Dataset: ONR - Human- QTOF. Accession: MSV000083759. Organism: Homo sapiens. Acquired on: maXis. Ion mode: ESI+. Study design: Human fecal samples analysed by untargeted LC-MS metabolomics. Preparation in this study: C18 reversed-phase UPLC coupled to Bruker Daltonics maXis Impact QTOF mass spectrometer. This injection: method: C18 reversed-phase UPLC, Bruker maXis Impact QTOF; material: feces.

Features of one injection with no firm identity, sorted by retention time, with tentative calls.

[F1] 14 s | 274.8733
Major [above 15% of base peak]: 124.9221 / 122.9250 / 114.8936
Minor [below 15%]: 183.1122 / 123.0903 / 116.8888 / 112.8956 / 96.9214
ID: Reads as inorganic or metal-containing ion.

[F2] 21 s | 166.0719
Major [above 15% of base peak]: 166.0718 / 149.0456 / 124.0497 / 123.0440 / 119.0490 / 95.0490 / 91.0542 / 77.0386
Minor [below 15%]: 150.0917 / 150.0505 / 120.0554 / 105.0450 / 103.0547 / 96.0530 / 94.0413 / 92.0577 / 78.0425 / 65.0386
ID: Likely formula C6H7N5O ([M+H]+, ion C6H8N5O+).

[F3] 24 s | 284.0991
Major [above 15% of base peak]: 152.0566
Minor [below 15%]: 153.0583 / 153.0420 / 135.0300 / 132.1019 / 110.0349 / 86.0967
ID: [M+H]+ of C10H13N5O5; a weak lead is Guanosine, Nc1nc2c(ncn2C2OC(CO)C(O)C2O)c(=O)[nH]1 or something close to it. Class: Purine nucleosides.
Ranked candidates for C10H13N5O5 [M+H]+: 0.13 Guanosine, Nc1nc2c(ncn2C2OC(CO)C(O)C2O)c(=O)[nH]1; 0.05 Crotonoside, Nc1nc(O)nc2c1ncn2C1OC(CO)C(O)C1O; 0.82 none of these
Assigned peaks: 152.0566 C5H6N5O+

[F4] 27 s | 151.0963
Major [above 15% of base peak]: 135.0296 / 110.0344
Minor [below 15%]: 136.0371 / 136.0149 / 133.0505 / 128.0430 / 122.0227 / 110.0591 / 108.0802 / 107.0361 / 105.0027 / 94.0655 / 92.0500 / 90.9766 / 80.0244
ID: Best ion formula, uncertain: C6H15O4+. Much of the strong signal is not assigned to this ion.

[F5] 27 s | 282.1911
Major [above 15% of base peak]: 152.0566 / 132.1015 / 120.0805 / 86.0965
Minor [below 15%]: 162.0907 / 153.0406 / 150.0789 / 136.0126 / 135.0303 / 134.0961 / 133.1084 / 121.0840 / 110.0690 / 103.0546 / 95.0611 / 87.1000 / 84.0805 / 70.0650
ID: Likely formula C12H27NO6 ([M+H]+, ion C12H28NO6+). This scan alone may not settle the call.
Ranked candidates for C12H27NO6 [M+H]+: 0.10 OCCOCCOCCOCCN(CCO)CCO; 0.05 OCCOCCNCCOCCOCCOCCO; 0.85 none of these
Assigned peaks: 153.0406 C4H9O6+; 152.0566 C4H10NO5+; 135.0303 C4H7O5+; 134.0961 C9H12N+; 132.1015 C6H14NO2+; 120.0805 C8H10N+; 86.0965 C5H12N+; 84.0805 C5H10N+

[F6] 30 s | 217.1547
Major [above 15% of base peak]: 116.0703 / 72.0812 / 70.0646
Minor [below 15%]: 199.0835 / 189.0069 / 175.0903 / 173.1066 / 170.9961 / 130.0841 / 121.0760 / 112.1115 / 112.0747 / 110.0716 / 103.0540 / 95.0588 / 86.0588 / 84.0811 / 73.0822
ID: Likely formula C10H20N2O3 ([M+H]+, ion C10H21N2O3+).
Assigned peaks: 121.0760 C7H9N2+; 116.0703 C5H10NO2+; 112.1115 C7H14N+; 112.0747 C6H10NO+; 103.0540 C8H7+; 95.0588 C5H7N2+; 86.0588 C4H8NO+; 84.0811 C5H10N+; 72.0812 C4H10N+; 70.0646 C4H8N+

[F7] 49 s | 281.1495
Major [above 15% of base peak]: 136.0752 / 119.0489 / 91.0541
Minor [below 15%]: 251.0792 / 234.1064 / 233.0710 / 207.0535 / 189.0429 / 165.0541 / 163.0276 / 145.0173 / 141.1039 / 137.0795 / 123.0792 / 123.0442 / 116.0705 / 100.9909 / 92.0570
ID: [M+H]+ of C14H20N2O4; a weak lead is Tyrosyl-Valine, CC(C)C(NC(=O)C(N)Cc1ccc(O)cc1)C(=O)O or something close to it.
Ranked candidates for C14H20N2O4 [M+H]+: 0.51 Tyrosyl-Valine, CC(C)C(NC(=O)C(N)Cc1ccc(O)cc1)C(=O)O; 0.04 Val-Tyr, CC(C)C(N)C(=O)NC(Cc1ccc(O)cc1)C(=O)O; 0.45 none of these
Assigned peaks: 136.0752 C8H10NO+; 123.0792 C8H11O+; 119.0489 C8H7O+; 116.0705 C5H10NO2+; 91.0541 C7H7+

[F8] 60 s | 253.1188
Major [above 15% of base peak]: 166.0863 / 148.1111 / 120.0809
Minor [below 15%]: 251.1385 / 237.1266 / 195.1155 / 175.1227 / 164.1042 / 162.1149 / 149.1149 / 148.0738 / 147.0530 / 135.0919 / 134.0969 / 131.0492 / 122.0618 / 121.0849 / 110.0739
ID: [M+H]+ of C12H16N2O4; a weak lead is Ser-phe, NC(CO)C(=O)NC(Cc1ccccc1)C(=O)O or something close to it. Class: Carboxylic acids and derivatives.
Ranked candidates for C12H16N2O4 [M+H]+: 0.38 Ser-phe, NC(CO)C(=O)NC(Cc1ccccc1)C(=O)O; 0.03 H-Phe-Ser-OH, NC(Cc1ccccc1)C(=O)NC(CO)C(=O)O; 0.59 none of these
Assigned peaks: 175.1227 C11H15N2+; 166.0863 C9H12NO2+; 148.1111 C10H14N+; 148.0738 C9H10NO+; 135.0919 C8H11N2+; 134.0969 C9H12N+; 131.0492 C9H7O+; 122.0618 C7H8NO+; 120.0809 C8H10N+

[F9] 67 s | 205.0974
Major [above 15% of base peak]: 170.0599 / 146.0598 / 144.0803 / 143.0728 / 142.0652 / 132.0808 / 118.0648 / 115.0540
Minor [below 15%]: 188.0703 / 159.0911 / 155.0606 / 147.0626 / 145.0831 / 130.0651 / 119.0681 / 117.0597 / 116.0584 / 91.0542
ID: Likely Tryptophan, NC(Cc1c[nH]c2ccccc12)C(=O)O (C11H12N2O2, [M+H]+). Class: Indoles and derivatives.
Ranked candidates for C11H12N2O2 [M+H]+: 0.72 Tryptophan, NC(Cc1c[nH]c2ccccc12)C(=O)O; 0.28 none of these
Assigned peaks: 188.0703 C11H10NO2+; 170.0599 C11H8NO+; 159.0911 C10H11N2+ tryptophan immonium; 146.0598 C9H8NO+; 144.0803 C10H10N+; 142.0652 C10H8N+; 132.0808 C9H10N+; 130.0651 C9H8N+ indolylmethyl (quinolinium); 118.0648 C8H8N+; 115.0540 C9H7+; 91.0542 C7H7+

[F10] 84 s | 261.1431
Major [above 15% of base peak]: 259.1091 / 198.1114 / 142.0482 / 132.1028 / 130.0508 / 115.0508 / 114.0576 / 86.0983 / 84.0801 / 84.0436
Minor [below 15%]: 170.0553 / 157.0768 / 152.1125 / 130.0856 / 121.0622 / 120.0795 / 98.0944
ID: Likely gamma-Glutamylleucine, CC(C)CC(NC(=O)CCC(N)C(=O)O)C(=O)O or a close isomer (C11H20N2O5, [M+H]+). Class: Carboxylic acids and derivatives.
Ranked candidates for C11H20N2O5 [M+H]+: 0.44 gamma-Glutamylleucine, CC(C)CC(NC(=O)CCC(N)C(=O)O)C(=O)O; 0.05 gamma-Glu-Ile, CCC(C)C(NC(=O)CCC(N)C(=O)O)C(=O)O; 0.04 CC(C)CC(NC(CCC(N)=O)C(=O)O)C(=O)O; 0.03 Glu-Leu, CC(C)CC(NC(=O)C(N)CCC(=O)O)C(=O)O; 0.44 none of these
Assigned peaks: 198.1114 C10H16NO3+; 157.0768 C10H9N2+; 142.0482 C6H8NO3+; 132.1028 C6H14NO2+; 130.0856 C6H12NO2+; 130.0508 C5H8NO3+; 121.0622 C3H9N2O3+; 120.0795 C8H10N+; 115.0508 C4H7N2O2+; 98.0944 C6H12N+; 84.0801 C5H10N+; 84.0436 C4H6NO+

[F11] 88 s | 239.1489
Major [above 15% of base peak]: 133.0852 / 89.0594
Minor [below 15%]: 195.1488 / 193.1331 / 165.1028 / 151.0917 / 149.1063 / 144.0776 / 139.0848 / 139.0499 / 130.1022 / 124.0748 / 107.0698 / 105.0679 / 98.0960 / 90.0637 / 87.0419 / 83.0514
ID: Likely formula C10H22O6 ([M+H]+, ion C10H23O6+).
Ranked candidates for C10H22O6 [M+H]+: 0.44 pentaethylene glycol, OCCOCCOCCOCCOCCO; 0.56 none of these
Assigned peaks: 133.0852 C6H13O3+; 89.0594 C4H9O2+

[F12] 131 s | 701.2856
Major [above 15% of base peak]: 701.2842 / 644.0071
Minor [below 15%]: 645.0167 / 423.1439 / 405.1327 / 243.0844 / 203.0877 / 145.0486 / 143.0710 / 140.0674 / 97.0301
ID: Best ion formula, uncertain: C27H50NaO19+. This ion alone may not settle the call.

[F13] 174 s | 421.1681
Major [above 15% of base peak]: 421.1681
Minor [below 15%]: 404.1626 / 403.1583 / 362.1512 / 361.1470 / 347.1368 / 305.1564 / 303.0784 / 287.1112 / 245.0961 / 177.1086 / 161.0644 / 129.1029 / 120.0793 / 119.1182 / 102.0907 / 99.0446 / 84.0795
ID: Best ion formula, uncertain: C16H30NaO11+. This scan alone may not settle the call.
Assigned peaks: 421.1681 precursor; 403.1583 C16H28NaO10+; 361.1470 C14H26NaO9+; 347.1368 C15H23O9+; 99.0446 C5H7O2+

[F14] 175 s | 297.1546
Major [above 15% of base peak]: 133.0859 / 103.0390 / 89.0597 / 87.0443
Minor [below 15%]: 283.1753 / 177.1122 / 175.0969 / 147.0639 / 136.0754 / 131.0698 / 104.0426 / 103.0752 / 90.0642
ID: Likely magnesium adduct ion: MgC10H24N3O4Na+.

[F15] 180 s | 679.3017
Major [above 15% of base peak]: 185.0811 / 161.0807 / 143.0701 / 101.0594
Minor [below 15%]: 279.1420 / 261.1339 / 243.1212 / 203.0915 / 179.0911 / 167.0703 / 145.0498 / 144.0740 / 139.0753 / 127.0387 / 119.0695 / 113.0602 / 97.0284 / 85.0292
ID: Best ion formula, uncertain: C27H51O19+. This scan alone may not settle the call.
Assigned peaks: 261.1339 C12H21O6+; 243.1212 C12H19O5+; 203.0915 C9H15O5+; 185.0811 C9H13O4+; 167.0703 C9H11O3+; 161.0807 C7H13O4+; 143.0701 C7H11O3+; 119.0695 C5H11O3+; 101.0594 C5H9O2+; 97.0284 C5H5O2+; 85.0292 C4H5O2+

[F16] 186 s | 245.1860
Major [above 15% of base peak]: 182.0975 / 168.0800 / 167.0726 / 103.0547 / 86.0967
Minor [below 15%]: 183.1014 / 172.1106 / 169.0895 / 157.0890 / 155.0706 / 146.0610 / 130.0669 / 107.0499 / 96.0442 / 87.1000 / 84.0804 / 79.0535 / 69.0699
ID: Likely formula C12H24N2O3 ([M+H]+, ion C12H25N2O3+). Class: Carboxylic acids and derivatives.
Assigned peaks: 130.0669 C9H8N+; 107.0499 C7H7O+; 103.0547 C8H7+; 96.0442 C5H6NO+; 86.0967 C5H12N+; 84.0804 C5H10N+; 79.0535 C6H7+; 69.0699 C5H9+

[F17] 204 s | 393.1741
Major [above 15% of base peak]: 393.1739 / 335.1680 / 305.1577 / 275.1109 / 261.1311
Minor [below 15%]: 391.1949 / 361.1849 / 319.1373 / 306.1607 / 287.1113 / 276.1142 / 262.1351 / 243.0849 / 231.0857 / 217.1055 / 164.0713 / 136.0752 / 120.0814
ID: Best ion formula, uncertain: C15H30NaO10+.
Assigned peaks: 393.1739 precursor; 261.1311 C10H22NaO6+; 243.0849 C9H16NaO6+; 231.0857 C8H16NaO6+

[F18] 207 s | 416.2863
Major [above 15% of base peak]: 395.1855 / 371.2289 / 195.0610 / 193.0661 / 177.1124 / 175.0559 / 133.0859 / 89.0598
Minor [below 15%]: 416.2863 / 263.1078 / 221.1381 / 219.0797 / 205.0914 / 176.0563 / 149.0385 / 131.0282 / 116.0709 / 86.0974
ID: Likely formula C18H38O9 ([M+NH4]+, ion C18H42NO9+). Class: Organooxygen compounds. This scan alone may not settle the call.
Ranked candidates for C18H38O9 [M+NH4]+: 0.30 3,6,9,12,15,18,21,24-octaoxahexacosan-1-ol, CCOCCOCCOCCOCCOCCOCCOCCOCCO; 0.70 none of these
Assigned peaks: 416.2863 precursor; 371.2289 C16H35O9+; 221.1381 C10H21O5+; 177.1124 C8H17O4+; 133.0859 C6H13O3+; 89.0598 C4H9O2+

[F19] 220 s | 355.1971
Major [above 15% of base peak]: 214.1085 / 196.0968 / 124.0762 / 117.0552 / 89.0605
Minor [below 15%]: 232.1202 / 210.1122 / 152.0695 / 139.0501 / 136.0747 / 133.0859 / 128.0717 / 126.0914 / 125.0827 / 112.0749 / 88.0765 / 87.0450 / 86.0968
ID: [M+H]+ of C15H30O9; best candidate, uncertain: COC(=O)COCCOCCOCCOCCOCCOCCO. This scan alone may not settle the call.
Ranked candidates for C15H30O9 [M+H]+: 0.50 COC(=O)COCCOCCOCCOCCOCCOCCO; 0.50 none of these
Assigned peaks: 133.0859 C6H13O3+; 117.0552 C5H9O3+; 89.0605 C4H9O2+; 87.0450 C4H7O2+

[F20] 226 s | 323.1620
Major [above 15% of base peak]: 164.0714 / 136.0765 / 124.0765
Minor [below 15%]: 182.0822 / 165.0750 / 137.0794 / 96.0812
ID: Best ion formula, uncertain: C16H23N2O5+.
Assigned peaks: 182.0822 C9H12NO3+; 164.0714 C9H10NO2+; 136.0765 C8H10NO+; 124.0765 C7H10NO+

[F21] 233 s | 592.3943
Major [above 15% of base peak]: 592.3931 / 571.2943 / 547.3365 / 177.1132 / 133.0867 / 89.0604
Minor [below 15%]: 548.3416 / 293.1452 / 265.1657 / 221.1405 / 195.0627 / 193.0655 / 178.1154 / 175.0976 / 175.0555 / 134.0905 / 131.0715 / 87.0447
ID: Likely formula C26H54O13 ([M+NH4]+, ion C26H58NO13+). Class: Organooxygen compounds.
Ranked candidates for C26H54O13 [M+NH4]+: 0.30 CCOCCOCCOCCOCCOCCOCCOCCOCCOCCOCCOCCOCCO; 0.05 OCCOCCOCCOCCOCCOCCCCOCCOCCOCCOCCOCCOCCO; 0.65 none of these
Assigned peaks: 592.3931 precursor; 547.3365 C24H51O13+; 265.1657 C12H25O6+; 195.0627 C10H11O4+; 193.0655 C14H9O+; 177.1132 C8H17O4+; 175.0976 C8H15O4+; 133.0867 C6H13O3+; 131.0715 C6H11O3+; 89.0604 C4H9O2+; 87.0447 C4H7O2+

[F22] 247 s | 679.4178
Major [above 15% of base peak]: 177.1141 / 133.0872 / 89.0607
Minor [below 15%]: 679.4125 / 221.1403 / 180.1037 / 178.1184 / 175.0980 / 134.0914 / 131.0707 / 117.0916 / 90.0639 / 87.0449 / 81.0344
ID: [M+H]+ of C30H62O16; best candidate, uncertain: HO-PEG15-OH, OCCOCCOCCOCCOCCOCCOCCOCCOCCOCCOCCOCCOCCOCCOCCO. This scan alone may not settle the call.
Ranked candidates for C30H62O16 [M+H]+: 0.54 HO-PEG15-OH, OCCOCCOCCOCCOCCOCCOCCOCCOCCOCCOCCOCCOCCOCCOCCO; 0.46 none of these
Assigned peaks: 679.4125 precursor; 221.1403 C10H21O5+; 175.0980 C8H15O4+; 133.0872 C6H13O3+; 131.0707 C6H11O3+; 89.0607 C4H9O2+; 87.0449 C4H7O2+

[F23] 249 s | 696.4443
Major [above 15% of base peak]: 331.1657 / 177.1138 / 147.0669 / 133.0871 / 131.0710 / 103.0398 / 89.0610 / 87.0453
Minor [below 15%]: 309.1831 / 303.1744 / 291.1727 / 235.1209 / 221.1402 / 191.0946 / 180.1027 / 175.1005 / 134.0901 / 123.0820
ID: [M+NH4]+ of C30H62O16; best candidate, uncertain: HO-PEG15-OH, OCCOCCOCCOCCOCCOCCOCCOCCOCCOCCOCCOCCOCCOCCOCCO.
Ranked candidates for C30H62O16 [M+NH4]+: 0.54 HO-PEG15-OH, OCCOCCOCCOCCOCCOCCOCCOCCOCCOCCOCCOCCOCCOCCOCCO; 0.46 none of these
Assigned peaks: 331.1657 C23H23O2+; 309.1831 C21H25O2+; 303.1744 C22H23O+; 291.1727 C21H23O+; 180.1027 C10H14NO2+; 177.1138 C8H17O4+; 133.0871 C6H13O3+; 131.0710 C6H11O3+; 123.0820 C8H11O+; 103.0398 C4H7O3+; 89.0610 C4H9O2+; 87.0453 C4H7O2+

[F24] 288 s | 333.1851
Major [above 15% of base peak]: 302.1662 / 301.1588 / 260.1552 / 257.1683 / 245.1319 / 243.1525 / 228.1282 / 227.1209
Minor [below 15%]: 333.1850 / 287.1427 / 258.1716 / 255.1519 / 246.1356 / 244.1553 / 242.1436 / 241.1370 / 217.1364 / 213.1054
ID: Likely calcium adduct ion: CaC17H29N2O2+.

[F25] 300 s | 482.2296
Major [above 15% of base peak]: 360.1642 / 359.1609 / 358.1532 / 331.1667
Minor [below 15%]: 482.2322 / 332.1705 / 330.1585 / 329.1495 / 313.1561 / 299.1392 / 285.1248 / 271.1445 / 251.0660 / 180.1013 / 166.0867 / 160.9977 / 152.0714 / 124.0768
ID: Likely formula C26H31N3O6 ([M+H]+, ion C26H32N3O6+).
Assigned peaks: 482.2322 precursor; 330.1585 C21H20N3O+; 271.1445 C16H19N2O2+; 180.1013 C10H14NO2+; 166.0867 C9H12NO2+; 152.0714 C8H10NO2+
